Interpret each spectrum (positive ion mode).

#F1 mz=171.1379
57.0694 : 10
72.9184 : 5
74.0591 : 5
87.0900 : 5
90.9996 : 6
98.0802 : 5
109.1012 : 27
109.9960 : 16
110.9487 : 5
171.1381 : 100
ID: Fragment formulas: 109.1012 C8H13+, 57.0694 C4H9+. Ion C10H19O2+, likely [M+H]+ of C10H18O2; structure open. RT 190 s.

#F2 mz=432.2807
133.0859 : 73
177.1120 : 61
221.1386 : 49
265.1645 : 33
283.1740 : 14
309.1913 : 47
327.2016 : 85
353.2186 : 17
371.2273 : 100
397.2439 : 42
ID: Mass differences fit H2O + NH3 to 397.2439. [M+NH4]+ of C18H38O10; best candidate, uncertain: Nonaethylene glycol, OCCOCCOCCOCCOCCOCCOCCOCCOCCO. Likely class: Organooxygen compounds. RT 226 s.
Ranked candidates for C18H38O10 [M+NH4]+: Nonaethylene glycol, OCCOCCOCCOCCOCCOCCOCCOCCOCCO (0.61) | CC(O)OCCOCCOCCOCCOCCOCCOCCOCCO (in silico) (0.04) | something else (0.35)

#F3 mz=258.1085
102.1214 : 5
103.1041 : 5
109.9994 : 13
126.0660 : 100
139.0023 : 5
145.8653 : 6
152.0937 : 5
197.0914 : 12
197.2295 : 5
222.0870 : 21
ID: Mass differences fit 2 H2O to 222.0870, C5H8O4 to 126.0660. Formula candidates: C10H16N3O5+ (70% of fragment height). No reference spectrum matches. RT 359 s.

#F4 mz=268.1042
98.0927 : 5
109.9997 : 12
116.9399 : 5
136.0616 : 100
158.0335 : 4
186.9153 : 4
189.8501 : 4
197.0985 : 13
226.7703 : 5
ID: Mass differences fit C5H8O4 to 136.0616. Ion C10H14N5O4+, likely [M+H]+ of C10H13N5O4; structure open. RT 395 s.
Ranked candidates for C10H13N5O4 [M+H]+: Adenosine, Nc1ncnc2c1ncn2C1OC(CO)C(O)C1O (0.18) | something else (0.82)

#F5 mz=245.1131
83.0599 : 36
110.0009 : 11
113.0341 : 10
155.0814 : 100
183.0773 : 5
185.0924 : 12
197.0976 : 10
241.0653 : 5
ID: Mass differences fit C2H4O2 to 185.0924, C6H10O5 to 83.0599. Small ions: 113.0341 C4H5N2O2+, 83.0599 C4H7N2+. Formula candidates: C10H17N2O5+ (57% of fragment height). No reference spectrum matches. RT 439 s.

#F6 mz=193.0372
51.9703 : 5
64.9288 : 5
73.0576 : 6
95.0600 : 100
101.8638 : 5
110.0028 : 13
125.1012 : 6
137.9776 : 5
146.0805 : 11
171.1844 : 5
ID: Mass differences fit H3PO4 to 95.0600. Small ions: 95.0600 C5H7N2+. No confident formula. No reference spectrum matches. RT 601 s.

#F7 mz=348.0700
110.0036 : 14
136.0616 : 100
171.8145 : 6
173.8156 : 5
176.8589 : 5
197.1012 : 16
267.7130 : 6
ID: Best ion formula, uncertain: C10H15N5O7P+. RT 674 s.
Ranked candidates for C10H14N5O7P [M+H]+: 2'-Adenylic acid, Nc1ncnc2c1ncn2C1OC(CO)C(O)C1OP(=O)(O)O (0.28) | something else (0.72)

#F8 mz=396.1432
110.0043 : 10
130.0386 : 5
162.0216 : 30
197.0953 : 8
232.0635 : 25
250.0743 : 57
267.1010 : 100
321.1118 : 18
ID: Mass differences fit C2H5NO2 to 321.1118, C5H7NO3 to 267.1010. No confident formula. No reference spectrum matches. RT 729 s.

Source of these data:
Species: Schizosaccharomyces pombe
Instrument: LTQ Orbitrap Classic (Thermo Scientific)
Material: cell extract
Project: MetaboLights MTBLS316 - GNPS Specific biomarkers for stochastic division patterns and starvation-induced quiescence under limited glucose levels in fission yeast
